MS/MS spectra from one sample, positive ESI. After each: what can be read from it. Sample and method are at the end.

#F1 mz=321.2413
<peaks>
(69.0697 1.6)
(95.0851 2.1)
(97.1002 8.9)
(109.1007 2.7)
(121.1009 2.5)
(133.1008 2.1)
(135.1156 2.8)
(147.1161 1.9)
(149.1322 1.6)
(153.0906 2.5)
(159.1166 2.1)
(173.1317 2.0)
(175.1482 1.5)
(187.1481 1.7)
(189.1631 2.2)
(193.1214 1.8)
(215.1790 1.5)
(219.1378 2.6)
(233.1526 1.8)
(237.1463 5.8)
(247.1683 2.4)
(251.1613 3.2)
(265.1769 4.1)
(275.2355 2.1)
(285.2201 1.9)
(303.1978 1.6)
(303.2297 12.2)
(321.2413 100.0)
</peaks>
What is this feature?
Ion C20H33O3+, likely [M+H]+ of C20H32O3; structure open. RT = 9.7 min.
Annotated peaks: 69.0697 = C5H9+ | 95.0851 = C7H11+ | 97.1002 = C7H13+ | 109.1007 = C8H13+ | 121.1009 = C9H13+ | 133.1008 = C10H13+ | 135.1156 = C10H15+ | 147.1161 = C11H15+ | 149.1322 = C11H17+ | 153.0906 = C9H13O2+ | 159.1166 = C12H15+ | 173.1317 = C13H17+ | 189.1631 = C14H21+ | 193.1214 = C12H17O2+ | 233.1526 = C15H21O2+ (loss of C5H12O) | 237.1463 = C14H21O3+ (loss of C6H12) | 247.1683 = C16H23O2+ (loss of C4H10O) | 265.1769 = C16H25O3+ (loss of C4H8) | 275.2355 = C19H31O+ (loss of CH2O2) | 285.2201 = C20H29O+ (loss of 2 H2O) | 303.2297 = C20H31O2+ (loss of H2O) | 321.2413 = C20H33O3+ (precursor)

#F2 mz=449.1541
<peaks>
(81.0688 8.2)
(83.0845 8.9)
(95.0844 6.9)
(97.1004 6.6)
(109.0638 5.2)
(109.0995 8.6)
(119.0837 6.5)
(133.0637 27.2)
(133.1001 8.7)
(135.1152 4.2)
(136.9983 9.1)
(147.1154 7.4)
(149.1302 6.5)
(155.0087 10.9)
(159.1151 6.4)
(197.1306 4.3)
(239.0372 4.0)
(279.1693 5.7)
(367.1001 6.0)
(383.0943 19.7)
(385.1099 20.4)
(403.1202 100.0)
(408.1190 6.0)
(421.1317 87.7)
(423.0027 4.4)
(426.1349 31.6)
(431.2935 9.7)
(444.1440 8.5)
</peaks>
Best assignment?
Low-mass fragments fit 147.1154 C11H15+, 133.1001 C10H13+, 109.0638 C7H9O+, 97.1004 C7H13+, 95.0844 C7H11+, 83.0845 C6H11+, 81.0688 C6H9+. No confident formula. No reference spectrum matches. RT = 10.0 min

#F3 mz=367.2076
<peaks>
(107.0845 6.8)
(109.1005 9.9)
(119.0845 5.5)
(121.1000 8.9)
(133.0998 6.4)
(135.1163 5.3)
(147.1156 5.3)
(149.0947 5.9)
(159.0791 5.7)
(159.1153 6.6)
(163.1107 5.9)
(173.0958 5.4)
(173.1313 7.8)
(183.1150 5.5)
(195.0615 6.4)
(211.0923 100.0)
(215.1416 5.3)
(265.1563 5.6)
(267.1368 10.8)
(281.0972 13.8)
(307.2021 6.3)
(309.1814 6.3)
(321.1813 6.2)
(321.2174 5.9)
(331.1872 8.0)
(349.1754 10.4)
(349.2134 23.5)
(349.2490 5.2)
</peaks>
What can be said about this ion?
Low-mass fragments fit 173.1313 C13H17+, 163.1107 C11H15O+, 159.1153 C12H15+, 149.0947 C10H13O+, 147.1156 C11H15+, 135.1163 C10H15+, 133.0998 C10H13+, 121.1000 C9H13+, 119.0845 C9H11+, 109.1005 C8H13+, 107.0845 C8H11+. Ranked ion formulas (unconfirmed): C18H32NaO6+ (62% of fragment height). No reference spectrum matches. RT = 8.7 min

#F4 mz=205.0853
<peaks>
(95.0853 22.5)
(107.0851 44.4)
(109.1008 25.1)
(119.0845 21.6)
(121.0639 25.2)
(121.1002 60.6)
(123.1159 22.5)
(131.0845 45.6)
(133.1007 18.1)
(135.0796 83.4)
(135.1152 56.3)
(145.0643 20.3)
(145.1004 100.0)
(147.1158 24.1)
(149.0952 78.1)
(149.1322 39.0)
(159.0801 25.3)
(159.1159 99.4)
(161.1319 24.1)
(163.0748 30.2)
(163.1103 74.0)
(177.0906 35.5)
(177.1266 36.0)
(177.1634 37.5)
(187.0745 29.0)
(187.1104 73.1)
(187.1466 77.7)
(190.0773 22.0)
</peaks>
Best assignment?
Ion formula C12H13O3+; adduct and structure open. RT = 9.8 min

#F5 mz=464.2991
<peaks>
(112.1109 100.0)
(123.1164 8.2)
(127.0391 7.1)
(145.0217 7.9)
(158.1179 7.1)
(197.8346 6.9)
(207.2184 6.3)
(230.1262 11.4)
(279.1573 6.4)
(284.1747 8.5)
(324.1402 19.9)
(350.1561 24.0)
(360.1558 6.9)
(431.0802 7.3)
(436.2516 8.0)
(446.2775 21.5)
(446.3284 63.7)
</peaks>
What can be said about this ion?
Low-mass fragments fit 123.1164 C9H15+, 112.1109 C7H14N+. No confident formula. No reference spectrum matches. RT = 8.4 min

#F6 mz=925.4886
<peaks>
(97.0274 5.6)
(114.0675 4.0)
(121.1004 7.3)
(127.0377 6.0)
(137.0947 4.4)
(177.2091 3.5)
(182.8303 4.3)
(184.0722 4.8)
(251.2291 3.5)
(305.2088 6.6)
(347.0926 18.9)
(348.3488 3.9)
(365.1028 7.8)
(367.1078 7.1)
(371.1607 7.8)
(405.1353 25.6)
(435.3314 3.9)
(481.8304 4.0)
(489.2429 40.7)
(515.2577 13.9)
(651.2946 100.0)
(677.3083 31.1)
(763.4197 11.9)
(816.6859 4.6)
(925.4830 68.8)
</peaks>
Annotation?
Low-mass fragments fit 127.0377 C6H7O3+, 121.1004 C9H13+, 97.0274 C5H5O2+. No confident formula. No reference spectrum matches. RT = 10.5 min

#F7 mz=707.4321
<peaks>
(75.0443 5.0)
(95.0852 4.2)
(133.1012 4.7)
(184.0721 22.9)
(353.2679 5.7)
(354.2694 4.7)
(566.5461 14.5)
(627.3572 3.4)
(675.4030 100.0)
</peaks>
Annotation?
Ion formula probably C37H64NaO11+. RT = 10.5 min.
Chance of each structure for C37H64O11 [M+Na]+: Kijimicin, CCC(O)C1(C)CC(C)C(O)(C2CC(C)C(C3(C)CCC(C4CCC5(O4)OC(C(C)C(OC)C(C)C(=O)O)C(C)C(OC)C5C)O3)O2)O1: 0.21 | other: 0.79
Annotated peaks: 75.0443 = C3H7O2+ | 95.0852 = C7H11+ | 133.1012 = C10H13+ | 184.0721 = C9H12O4+• | 675.4030 = C36H60NaO10+ (loss of CH4O)

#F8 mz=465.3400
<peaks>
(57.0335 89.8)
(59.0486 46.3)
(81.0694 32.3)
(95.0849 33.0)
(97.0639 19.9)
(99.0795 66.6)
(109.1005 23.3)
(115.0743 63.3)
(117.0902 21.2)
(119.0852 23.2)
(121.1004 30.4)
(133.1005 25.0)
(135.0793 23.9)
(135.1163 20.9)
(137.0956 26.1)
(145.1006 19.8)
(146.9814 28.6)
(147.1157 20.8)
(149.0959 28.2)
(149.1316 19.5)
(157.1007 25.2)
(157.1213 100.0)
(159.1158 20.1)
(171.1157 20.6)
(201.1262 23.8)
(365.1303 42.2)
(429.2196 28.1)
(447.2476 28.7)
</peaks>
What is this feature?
Ion C24H49O8+, likely [M+H]+ of C24H48O8; structure open. A better scan would help confirm this. RT = 8.8 min.
Annotated peaks: 57.0335 = C3H5O+ | 59.0486 = C3H7O+ | 81.0694 = C6H9+ | 95.0849 = C7H11+ | 97.0639 = C6H9O+ | 99.0795 = C6H11O+ | 109.1005 = C8H13+ | 115.0743 = C6H11O2+ | 117.0902 = C6H13O2+ | 119.0852 = C9H11+ | 121.1004 = C9H13+ | 133.1005 = C10H13+ | 135.0793 = C9H11O+ | 135.1163 = C10H15+ | 137.0956 = C9H13O+ | 145.1006 = C11H13+ | 147.1157 = C11H15+ | 149.0959 = C10H13O+ | 149.1316 = C11H17+ | 157.1007 = C12H13+ | 157.1213 = C9H17O2+ | 159.1158 = C12H15+ | 171.1157 = C13H15+ | 201.1262 = C14H17O+

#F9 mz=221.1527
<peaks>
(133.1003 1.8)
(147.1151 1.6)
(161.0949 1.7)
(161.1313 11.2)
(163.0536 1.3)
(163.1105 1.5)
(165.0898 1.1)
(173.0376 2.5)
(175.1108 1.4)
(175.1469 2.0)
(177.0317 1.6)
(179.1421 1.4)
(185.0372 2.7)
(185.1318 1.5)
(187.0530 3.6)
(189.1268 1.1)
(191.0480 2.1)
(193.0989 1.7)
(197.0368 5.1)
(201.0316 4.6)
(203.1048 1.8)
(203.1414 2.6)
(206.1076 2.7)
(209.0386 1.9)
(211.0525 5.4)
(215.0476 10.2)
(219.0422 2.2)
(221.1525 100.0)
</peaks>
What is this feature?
Ion C14H21O2+, likely [M+H]+ of C14H20O2; structure open. RT = 8.5 min

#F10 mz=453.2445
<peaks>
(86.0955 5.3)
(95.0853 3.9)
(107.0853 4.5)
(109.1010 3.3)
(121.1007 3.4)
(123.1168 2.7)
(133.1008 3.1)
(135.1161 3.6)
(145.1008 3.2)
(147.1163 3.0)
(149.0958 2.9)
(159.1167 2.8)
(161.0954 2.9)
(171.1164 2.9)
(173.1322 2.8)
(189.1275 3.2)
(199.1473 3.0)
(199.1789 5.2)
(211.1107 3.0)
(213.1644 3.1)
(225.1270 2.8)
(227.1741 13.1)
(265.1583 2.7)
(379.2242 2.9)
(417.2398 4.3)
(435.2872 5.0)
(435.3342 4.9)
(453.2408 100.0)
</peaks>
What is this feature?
Low-mass fragments fit 135.1161 C10H15+, 121.1007 C9H13+, 86.0955 C5H12N+. Commonly read as 86.0955 (leucine or isoleucine immonium), though other structures fit. No confident formula. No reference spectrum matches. RT = 8.4 min

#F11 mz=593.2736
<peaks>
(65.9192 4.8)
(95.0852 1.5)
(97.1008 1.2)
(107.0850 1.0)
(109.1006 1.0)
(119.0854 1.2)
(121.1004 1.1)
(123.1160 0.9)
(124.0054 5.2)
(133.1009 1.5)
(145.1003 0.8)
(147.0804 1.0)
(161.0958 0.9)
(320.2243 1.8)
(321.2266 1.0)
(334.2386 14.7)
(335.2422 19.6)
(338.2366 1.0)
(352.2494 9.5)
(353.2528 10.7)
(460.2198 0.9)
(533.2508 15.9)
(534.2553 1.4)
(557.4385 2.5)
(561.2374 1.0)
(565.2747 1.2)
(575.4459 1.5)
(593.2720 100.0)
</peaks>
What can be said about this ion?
Ion formula probably C35H37N4O5+. A better scan would help confirm this. RT = 10.7 min

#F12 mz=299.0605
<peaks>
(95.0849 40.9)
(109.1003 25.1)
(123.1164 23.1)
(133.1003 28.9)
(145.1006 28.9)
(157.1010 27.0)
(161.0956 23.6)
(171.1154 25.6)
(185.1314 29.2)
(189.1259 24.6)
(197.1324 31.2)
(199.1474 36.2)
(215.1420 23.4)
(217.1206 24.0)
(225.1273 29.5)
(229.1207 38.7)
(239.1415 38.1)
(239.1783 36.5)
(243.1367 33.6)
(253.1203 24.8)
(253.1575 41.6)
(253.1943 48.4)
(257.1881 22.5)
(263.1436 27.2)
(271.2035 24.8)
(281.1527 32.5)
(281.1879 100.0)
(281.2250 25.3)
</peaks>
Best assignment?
Low-mass fragments fit 95.0849 C7H11+. No confident formula. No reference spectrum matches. RT = 10.3 min

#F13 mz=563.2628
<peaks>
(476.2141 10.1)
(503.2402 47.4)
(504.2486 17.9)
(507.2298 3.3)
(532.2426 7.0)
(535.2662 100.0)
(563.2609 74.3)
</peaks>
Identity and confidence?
Neutral losses: CO to 535.2662, C2H4O2 to 503.2402. No confident formula. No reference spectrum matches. RT = 11.3 min

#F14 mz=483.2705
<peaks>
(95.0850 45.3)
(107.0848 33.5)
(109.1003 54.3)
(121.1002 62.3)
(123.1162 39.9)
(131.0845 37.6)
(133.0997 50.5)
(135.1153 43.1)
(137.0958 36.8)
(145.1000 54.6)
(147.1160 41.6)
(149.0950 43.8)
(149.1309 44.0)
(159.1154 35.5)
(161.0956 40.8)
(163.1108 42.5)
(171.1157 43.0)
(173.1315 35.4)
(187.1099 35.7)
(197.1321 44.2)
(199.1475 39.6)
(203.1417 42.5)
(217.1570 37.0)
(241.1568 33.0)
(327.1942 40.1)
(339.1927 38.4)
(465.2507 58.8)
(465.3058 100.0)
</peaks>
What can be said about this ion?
Low-mass fragments fit 173.1315 C13H17+, 171.1157 C13H15+, 163.1108 C11H15O+, 159.1154 C12H15+, 149.1309 C11H17+, 149.0950 C10H13O+, 147.1160 C11H15+, 145.1000 C11H13+, 131.0845 C10H11+, 123.1162 C9H15+, 121.1002 C9H13+, 109.1003 C8H13+, 107.0848 C8H11+, 95.0850 C7H11+. No confident formula. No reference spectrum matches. RT = 9.2 min

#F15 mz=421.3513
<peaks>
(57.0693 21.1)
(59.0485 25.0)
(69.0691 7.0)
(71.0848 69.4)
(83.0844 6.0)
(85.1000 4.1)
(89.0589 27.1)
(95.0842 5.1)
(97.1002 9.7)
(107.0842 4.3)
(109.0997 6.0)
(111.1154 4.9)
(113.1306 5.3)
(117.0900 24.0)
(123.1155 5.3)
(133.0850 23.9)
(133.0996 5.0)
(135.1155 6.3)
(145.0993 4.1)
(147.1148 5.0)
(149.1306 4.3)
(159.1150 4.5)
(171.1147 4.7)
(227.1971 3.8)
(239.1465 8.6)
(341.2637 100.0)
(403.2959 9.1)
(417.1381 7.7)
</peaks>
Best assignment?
Ion C23H49O6+, likely [M+H]+ of C23H48O6; structure open. Likely class: Organooxygen compounds. RT = 10.4 min.
Chance of each structure for C23H48O6 [M+H]+: 2-[2-[2-[2-(2-tridecoxyethoxy)ethoxy]ethoxy]ethoxy]ethanol, CCCCCCCCCCCCCOCCOCCOCCOCCOCCO: 0.30 | CC(C)CCCCCCCCCCOCCOCCOCCOCCOCCO: 0.05 | other: 0.65
Annotated peaks: 57.0693 = C4H9+ | 59.0485 = C3H7O+ | 69.0691 = C5H9+ | 71.0848 = C5H11+ | 83.0844 = C6H11+ | 85.1000 = C6H13+ | 95.0842 = C7H11+ | 97.1002 = C7H13+ | 107.0842 = C8H11+ | 109.0997 = C8H13+ | 111.1154 = C8H15+ | 113.1306 = C8H17+ | 117.0900 = C6H13O2+ | 123.1155 = C9H15+ | 133.0996 = C10H13+ | 135.1155 = C10H15+ | 145.0993 = C11H13+ | 147.1148 = C11H15+ | 149.1306 = C11H17+ | 159.1150 = C12H15+ | 171.1147 = C13H15+ | 239.1465 = C10H23O6+

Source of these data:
Source given for the study: environmental samples
Acquired on: LTQ Orbitrap Elite
Sample: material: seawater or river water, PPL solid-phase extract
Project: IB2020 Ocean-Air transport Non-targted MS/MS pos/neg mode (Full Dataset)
